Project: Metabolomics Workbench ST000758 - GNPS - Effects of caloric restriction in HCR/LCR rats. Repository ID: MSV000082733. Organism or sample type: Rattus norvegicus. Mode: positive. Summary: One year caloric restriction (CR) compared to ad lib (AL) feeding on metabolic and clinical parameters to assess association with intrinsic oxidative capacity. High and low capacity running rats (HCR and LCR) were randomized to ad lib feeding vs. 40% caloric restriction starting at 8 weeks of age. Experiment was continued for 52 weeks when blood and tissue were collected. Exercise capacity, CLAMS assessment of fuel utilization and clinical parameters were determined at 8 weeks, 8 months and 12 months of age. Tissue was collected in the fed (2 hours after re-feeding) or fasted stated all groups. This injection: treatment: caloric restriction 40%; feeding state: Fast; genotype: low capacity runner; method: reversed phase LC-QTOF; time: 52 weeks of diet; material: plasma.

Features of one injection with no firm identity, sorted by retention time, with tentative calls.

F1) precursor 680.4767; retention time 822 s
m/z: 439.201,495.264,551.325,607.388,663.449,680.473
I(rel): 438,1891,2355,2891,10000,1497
ann: C26H32O4P+,C30H40O4P+,C34H48O4P+,C38H56O4P+,C42H64O4P+,precursor
Best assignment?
[M+NH4]+ of C42H63O4P; probably Tris(2,4-di-tert-butylphenyl)phosphate, CC(C)(C)c1ccc(OP(=O)(Oc2ccc(C(C)(C)C)cc2C(C)(C)C)Oc2ccc(C(C)(C)C)cc2C(C)(C)C)c(C(C)(C)C)c1 or a near isomer. Class: Organic phosphoric acids and derivatives.
Structure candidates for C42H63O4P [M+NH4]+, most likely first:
0.36 Tris(2,4-di-tert-butylphenyl)phosphate, CC(C)(C)c1ccc(OP(=O)(Oc2ccc(C(C)(C)C)cc2C(C)(C)C)Oc2ccc(C(C)(C)C)cc2C(C)(C)C)c(C(C)(C)C)c1
0.04 tris(3,5-ditert-butylphenyl) phosphate, CC(C)(C)c1cc(OP(=O)(Oc2cc(C(C)(C)C)cc(C(C)(C)C)c2)Oc2cc(C(C)(C)C)cc(C(C)(C)C)c2)cc(C(C)(C)C)c1
0.60 other

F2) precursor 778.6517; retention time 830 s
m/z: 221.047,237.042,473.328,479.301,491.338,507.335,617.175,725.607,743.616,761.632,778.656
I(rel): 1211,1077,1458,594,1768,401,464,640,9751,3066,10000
ann: -,-,-,-,-,-,-,C47H81O5+,C47H83O6+,C47H85O7+,precursor
What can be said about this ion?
Ion formula probably C47H88NO7+. The call may need more than this one scan.

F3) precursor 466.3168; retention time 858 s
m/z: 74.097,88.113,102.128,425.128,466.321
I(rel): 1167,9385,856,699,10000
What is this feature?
Candidate ion formulas, none certain: C23H48NO6S+ 0.22. Small ions: 102.128 C6H16N+, 88.113 C5H14N+, 74.097 C4H12N+.

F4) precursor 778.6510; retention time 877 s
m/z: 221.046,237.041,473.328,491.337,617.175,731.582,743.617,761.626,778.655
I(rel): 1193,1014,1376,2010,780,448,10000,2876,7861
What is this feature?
Precursor loses NH3 to 761.626, H2O + NH3 to 743.617.

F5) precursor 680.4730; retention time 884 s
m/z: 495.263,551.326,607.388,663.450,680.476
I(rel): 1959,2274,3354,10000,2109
ann: C30H40O4P+,C34H48O4P+,C38H56O4P+,C42H64O4P+,precursor
Which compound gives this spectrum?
[M+NH4]+ of C42H63O4P; probably Tris(2,4-di-tert-butylphenyl)phosphate, CC(C)(C)c1ccc(OP(=O)(Oc2ccc(C(C)(C)C)cc2C(C)(C)C)Oc2ccc(C(C)(C)C)cc2C(C)(C)C)c(C(C)(C)C)c1 or a near isomer. Class: Organic phosphoric acids and derivatives.
Structure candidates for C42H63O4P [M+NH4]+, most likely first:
0.36 Tris(2,4-di-tert-butylphenyl)phosphate, CC(C)(C)c1ccc(OP(=O)(Oc2ccc(C(C)(C)C)cc2C(C)(C)C)Oc2ccc(C(C)(C)C)cc2C(C)(C)C)c(C(C)(C)C)c1
0.04 tris(3,5-ditert-butylphenyl) phosphate, CC(C)(C)c1cc(OP(=O)(Oc2cc(C(C)(C)C)cc(C(C)(C)C)c2)Oc2cc(C(C)(C)C)cc(C(C)(C)C)c2)cc(C(C)(C)C)c1
0.60 other

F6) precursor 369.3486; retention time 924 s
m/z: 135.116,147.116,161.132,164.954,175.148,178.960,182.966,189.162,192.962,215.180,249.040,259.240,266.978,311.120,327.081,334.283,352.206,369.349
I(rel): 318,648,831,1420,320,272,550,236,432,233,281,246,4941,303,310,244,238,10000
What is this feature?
Ion formula probably C27H45+. The call may need more than this one scan.

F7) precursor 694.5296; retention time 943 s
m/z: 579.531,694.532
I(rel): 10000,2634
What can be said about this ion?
Ion formula probably C37H77NO8P+.

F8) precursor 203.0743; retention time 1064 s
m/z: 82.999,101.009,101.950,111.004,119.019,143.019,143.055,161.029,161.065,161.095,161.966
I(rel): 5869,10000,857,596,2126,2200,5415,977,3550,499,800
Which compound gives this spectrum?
Precursor loses C2H2O to 161.065, C2H4O2 to 143.055.

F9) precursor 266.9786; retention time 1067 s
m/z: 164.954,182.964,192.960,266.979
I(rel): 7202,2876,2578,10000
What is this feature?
Reads as inorganic or metal-containing ion.

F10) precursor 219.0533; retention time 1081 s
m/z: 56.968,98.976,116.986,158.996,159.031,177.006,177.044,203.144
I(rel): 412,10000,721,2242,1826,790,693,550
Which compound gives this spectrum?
Reads as metal adduct ion.

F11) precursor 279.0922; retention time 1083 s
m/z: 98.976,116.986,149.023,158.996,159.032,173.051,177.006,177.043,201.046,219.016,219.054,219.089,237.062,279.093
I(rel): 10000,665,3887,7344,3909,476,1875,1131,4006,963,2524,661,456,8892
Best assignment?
Ion formula C18H16OP+; adduct and structure open. Much of the strong signal is not assigned to this ion.

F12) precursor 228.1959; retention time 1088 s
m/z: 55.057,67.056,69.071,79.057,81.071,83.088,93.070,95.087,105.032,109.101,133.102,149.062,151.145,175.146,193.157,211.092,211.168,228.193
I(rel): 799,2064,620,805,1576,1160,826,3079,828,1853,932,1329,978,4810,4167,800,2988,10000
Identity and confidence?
Small ions: 95.087 C7H11+, 81.071 C6H9+, 69.071 C5H9+.

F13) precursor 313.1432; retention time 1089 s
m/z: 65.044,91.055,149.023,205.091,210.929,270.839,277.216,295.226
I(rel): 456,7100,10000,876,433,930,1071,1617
ann: -,C7H7+,C8H5O3+,-,-,-,-,-
What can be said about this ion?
[M+H]+ of C19H20O4; probably Benzyl butyl phthalate, CCCCOC(=O)c1ccccc1C(=O)OCc1ccccc1 or a near isomer. This scan alone may not settle the call.
Structure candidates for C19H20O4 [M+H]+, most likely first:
0.76 Benzyl butyl phthalate, CCCCOC(=O)c1ccccc1C(=O)OCc1ccccc1
0.24 other

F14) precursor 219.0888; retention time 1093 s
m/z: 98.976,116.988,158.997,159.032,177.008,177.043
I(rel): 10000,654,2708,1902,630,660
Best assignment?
Reads as metal adduct ion.

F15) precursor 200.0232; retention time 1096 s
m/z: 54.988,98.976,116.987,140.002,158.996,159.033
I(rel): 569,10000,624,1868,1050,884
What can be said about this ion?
Probably not a sample metabolite as such: calcium adduct ion, CaC6H10NO4+.

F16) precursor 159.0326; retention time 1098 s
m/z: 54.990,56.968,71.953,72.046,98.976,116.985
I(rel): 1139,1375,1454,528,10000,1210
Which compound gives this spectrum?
Reads as inorganic or metal-containing ion.

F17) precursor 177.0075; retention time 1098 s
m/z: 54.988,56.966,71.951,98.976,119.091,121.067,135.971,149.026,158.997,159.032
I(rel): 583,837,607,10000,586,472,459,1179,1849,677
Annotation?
Reads as metal adduct ion.

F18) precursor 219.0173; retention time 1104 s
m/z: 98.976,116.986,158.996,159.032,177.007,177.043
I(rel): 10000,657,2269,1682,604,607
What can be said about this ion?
Reads as metal adduct ion.

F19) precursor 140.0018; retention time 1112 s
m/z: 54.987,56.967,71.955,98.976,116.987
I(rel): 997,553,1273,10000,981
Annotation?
Reads as inorganic or metal-containing ion.
